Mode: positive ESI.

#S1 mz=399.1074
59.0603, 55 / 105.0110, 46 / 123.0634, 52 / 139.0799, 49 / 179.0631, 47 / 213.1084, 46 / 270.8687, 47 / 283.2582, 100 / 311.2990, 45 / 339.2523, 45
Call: Fragments with one fitting formula: 59.0603 C2H7N2+. Retention time: 7.0 min.

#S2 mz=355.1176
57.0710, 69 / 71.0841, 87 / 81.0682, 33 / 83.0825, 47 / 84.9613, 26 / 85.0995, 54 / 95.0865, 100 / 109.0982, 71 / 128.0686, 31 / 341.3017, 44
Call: Unknown. Retention time: 7.0 min.

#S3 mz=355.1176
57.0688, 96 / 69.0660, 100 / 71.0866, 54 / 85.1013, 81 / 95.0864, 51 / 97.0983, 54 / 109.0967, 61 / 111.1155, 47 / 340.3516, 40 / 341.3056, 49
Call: Fragments with one fitting formula: 111.1155 C8H15+, 85.1013 C6H13+, 57.0688 C4H9+. Retention time: 7.1 min.

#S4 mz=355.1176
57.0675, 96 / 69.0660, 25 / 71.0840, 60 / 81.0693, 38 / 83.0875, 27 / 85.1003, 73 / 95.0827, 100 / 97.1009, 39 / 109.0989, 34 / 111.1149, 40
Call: Fragments with one fitting formula: 97.1009 C7H13+, 85.1003 C6H13+, 81.0693 C6H9+. Retention time: 7.1 min.

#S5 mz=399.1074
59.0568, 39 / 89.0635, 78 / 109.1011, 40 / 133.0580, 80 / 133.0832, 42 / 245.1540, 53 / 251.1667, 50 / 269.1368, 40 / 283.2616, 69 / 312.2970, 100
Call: Fragments with one fitting formula: 109.1011 C8H13+. Retention time: 7.2 min.

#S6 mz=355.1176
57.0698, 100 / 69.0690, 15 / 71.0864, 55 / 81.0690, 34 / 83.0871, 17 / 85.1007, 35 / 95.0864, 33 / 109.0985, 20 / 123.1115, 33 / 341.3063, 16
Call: Ion formula probably C20H19O6+. Retention time: 7.2 min.

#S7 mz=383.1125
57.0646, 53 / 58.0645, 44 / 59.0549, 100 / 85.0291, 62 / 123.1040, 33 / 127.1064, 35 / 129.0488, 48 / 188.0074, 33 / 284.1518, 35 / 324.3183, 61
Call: Fragments with one fitting formula: 85.0291 C4H5O2+, 58.0645 C3H8N+. Retention time: 7.2 min.

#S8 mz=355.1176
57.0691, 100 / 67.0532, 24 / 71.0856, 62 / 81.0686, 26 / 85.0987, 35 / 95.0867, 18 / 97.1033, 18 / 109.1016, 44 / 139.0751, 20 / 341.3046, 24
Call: Ion formula probably C20H19O6+. Confidence 0.62. Retention time: 7.2 min.
Peak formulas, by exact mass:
- 57.0691: C4H9+
- 67.0532: C5H7+
- 71.0856: C5H11+
- 109.1016: C8H13+
- 139.0751: C8H11O2+

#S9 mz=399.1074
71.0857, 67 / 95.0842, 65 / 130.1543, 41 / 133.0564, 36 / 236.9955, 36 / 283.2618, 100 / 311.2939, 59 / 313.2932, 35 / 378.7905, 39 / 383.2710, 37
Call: Fragments with one fitting formula: 71.0857 C5H11+. Retention time: 7.3 min.

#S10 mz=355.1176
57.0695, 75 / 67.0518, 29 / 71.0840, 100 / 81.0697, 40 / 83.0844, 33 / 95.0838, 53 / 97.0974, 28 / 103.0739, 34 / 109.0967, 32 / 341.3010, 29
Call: Fragments with one fitting formula: 83.0844 C6H11+, 81.0697 C6H9+, 57.0695 C4H9+. Retention time: 7.3 min.

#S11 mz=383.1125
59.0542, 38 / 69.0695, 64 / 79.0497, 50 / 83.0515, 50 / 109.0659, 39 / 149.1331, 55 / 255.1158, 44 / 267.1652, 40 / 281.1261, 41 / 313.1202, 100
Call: Fragments with one fitting formula: 149.1331 C11H17+, 69.0695 C5H9+. Retention time: 7.3 min.

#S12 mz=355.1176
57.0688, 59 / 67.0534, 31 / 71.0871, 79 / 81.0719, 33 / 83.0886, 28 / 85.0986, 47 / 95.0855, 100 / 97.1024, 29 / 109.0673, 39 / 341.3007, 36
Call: Ion formula probably C20H19O6+. Much of the strong signal is not assigned to this ion. Retention time: 7.4 min.

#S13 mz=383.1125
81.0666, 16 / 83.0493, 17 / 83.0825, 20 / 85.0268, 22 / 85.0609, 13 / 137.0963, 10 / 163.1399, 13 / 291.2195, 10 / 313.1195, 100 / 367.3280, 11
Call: Fragments with one fitting formula: 137.0963 C9H13O+, 83.0493 C5H7O+. Retention time: 7.4 min.

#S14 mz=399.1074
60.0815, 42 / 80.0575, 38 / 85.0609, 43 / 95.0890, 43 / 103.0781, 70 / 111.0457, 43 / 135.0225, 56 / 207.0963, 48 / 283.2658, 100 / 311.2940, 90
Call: Fragments with one fitting formula: 60.0815 C3H10N+. Retention time: 7.4 min.

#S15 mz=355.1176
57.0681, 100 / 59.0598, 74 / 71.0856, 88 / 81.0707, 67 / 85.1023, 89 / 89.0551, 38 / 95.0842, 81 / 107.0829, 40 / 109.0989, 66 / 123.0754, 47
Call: Fragments with one fitting formula: 71.0856 C5H11+, 59.0598 C2H7N2+. Retention time: 7.4 min.

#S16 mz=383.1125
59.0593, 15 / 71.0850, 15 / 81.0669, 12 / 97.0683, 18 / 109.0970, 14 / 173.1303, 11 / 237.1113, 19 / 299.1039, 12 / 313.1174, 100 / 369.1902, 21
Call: Fragments with one fitting formula: 71.0850 C5H11+, 59.0593 C2H7N2+. Retention time: 7.4 min.

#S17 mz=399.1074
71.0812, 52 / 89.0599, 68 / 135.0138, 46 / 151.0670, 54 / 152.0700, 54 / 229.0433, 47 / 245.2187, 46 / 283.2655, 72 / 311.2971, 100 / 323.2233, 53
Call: Fragments with one fitting formula: 89.0599 C4H9O2+. Possible markers: 89.0599 (polyethylene glycol unit). Retention time: 7.5 min.

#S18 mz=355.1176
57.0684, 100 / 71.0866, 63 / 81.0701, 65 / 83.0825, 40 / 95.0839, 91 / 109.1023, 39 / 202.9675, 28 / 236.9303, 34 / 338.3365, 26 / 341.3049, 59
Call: Fragments with one fitting formula: 81.0701 C6H9+. Retention time: 7.5 min.

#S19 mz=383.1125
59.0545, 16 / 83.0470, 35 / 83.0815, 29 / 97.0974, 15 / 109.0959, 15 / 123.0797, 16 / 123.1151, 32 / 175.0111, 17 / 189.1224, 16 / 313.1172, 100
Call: No confident match or formula. Retention time: 7.5 min.

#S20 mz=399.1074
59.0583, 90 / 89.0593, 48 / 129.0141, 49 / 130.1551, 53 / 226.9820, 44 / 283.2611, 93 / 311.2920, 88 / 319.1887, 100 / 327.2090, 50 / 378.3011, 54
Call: Fragments with one fitting formula: 89.0593 C4H9O2+. Possible markers: 89.0593 (polyethylene glycol unit). Retention time: 7.5 min.

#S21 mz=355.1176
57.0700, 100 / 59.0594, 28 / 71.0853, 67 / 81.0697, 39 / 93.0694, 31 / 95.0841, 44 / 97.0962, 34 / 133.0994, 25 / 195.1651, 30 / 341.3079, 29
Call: Ion formula probably C20H19O6+. Much of the strong signal is not assigned to this ion. Retention time: 7.5 min.

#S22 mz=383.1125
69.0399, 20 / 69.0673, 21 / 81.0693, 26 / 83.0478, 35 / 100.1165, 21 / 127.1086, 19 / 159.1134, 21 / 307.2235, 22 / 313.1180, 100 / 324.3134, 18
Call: Fragments with one fitting formula: 81.0693 C6H9+. Retention time: 7.6 min.

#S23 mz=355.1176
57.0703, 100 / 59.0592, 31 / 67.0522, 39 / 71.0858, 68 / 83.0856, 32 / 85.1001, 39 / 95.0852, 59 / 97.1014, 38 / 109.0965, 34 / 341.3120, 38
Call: Ion formula probably C20H19O6+. Much of the strong signal is not assigned to this ion. Retention time: 7.6 min.

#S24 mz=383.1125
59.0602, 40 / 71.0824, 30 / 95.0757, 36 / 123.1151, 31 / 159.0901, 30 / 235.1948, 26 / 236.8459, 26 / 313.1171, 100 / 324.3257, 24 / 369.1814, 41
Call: Fragments with one fitting formula: 59.0602 C2H7N2+. Retention time: 7.6 min.

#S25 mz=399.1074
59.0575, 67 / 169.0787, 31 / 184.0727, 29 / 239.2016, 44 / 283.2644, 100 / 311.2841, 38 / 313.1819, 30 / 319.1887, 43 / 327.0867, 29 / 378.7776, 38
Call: No confident match or formula. Retention time: 7.6 min.

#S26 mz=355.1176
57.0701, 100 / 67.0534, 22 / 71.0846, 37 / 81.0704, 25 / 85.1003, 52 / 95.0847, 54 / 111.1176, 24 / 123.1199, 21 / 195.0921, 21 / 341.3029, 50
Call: Ion formula probably C20H19O6+. Retention time: 7.7 min.

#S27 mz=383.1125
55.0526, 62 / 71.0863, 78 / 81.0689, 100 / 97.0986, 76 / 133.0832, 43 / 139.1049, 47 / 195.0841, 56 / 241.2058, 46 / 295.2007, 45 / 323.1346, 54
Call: Ion formula probably C21H19O7+. Much of the strong signal is not assigned to this ion. Retention time: 7.7 min.

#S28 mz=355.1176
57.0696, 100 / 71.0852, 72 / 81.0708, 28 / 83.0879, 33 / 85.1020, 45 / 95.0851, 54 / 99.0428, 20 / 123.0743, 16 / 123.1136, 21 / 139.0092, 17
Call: Ion formula probably C20H19O6+. Retention time: 7.7 min.

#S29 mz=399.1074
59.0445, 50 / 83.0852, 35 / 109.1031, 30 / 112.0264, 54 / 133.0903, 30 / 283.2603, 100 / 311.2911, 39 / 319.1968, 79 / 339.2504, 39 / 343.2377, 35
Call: Fragments with one fitting formula: 83.0852 C6H11+. Retention time: 7.8 min.

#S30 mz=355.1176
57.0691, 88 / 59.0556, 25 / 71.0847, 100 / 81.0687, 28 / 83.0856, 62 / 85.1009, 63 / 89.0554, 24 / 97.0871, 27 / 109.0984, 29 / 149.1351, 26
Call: Ion formula probably C20H19O6+. Much of the strong signal is not assigned to this ion. Retention time: 7.8 min.

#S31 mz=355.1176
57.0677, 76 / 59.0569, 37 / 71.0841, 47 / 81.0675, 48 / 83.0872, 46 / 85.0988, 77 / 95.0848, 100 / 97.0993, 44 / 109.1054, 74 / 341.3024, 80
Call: Ion formula probably C20H19O6+. Much of the strong signal is not assigned to this ion. Retention time: 7.8 min.

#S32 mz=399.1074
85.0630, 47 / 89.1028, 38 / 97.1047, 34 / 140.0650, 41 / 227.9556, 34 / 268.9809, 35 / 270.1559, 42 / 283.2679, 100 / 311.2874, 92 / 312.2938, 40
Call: Unassigned. Retention time: 7.9 min.

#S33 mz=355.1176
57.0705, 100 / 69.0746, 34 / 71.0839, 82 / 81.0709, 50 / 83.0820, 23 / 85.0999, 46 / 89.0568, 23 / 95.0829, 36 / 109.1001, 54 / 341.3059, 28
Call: Ion formula probably C20H19O6+. Much of the strong signal is not assigned to this ion. Retention time: 8.0 min.

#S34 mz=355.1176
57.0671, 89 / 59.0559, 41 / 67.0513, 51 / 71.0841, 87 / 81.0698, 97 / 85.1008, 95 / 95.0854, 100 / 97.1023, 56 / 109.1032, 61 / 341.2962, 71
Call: Ion formula probably C20H19O6+. Much of the strong signal is not assigned to this ion. Retention time: 8.0 min.

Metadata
Organism or sample type: Homo sapiens
Acquired on: 6520 Quadrupole Time-of-Flight LC/MS
Preparation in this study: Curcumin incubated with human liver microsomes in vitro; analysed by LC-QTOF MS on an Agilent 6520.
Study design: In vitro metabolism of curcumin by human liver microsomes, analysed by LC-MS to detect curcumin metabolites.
This injection: treatment: curcumin; material: human liver microsomes; setting: in vitro incubation
Project: curcumin metabolite by human liver microsomes in vitro
MassIVE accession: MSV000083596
